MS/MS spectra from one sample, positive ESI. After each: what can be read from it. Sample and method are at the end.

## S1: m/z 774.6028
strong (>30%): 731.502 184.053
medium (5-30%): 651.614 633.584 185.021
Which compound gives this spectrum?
Precursor loses C2H8NO4P to 633.584. Ion C43H85NO8P+, likely [M+H]+ of C43H84NO8P; structure open. (p = 0.82). Elutes at 1303 s.

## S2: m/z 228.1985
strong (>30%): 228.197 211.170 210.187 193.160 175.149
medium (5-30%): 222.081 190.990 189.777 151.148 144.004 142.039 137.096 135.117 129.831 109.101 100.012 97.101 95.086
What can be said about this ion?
No annotation. Elutes at 192 s.

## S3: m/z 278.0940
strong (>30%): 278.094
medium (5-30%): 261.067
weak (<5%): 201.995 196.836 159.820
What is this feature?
Precursor loses NH3 to 261.067. Best ion formula, uncertain: C16H12N3O2+. (p = 0.71). Elutes at 232 s.
Chance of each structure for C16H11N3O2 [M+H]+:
Sclerotigenin, O=c1c2ccccc2nc2n1-c1ccccc1C(O)=NC2: 0.18
Nc1oc2ccccc2c(=O)c1-c1nc2ccccc2[nH]1: 0.06
not listed: 0.76

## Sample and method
Organism: Homo sapiens
Acquired on: LTQ Orbitrap Velos
This injection: treatment: viral protein NSP11 plasmid; strain: HEK293T; time: 48 h; material: cells
Data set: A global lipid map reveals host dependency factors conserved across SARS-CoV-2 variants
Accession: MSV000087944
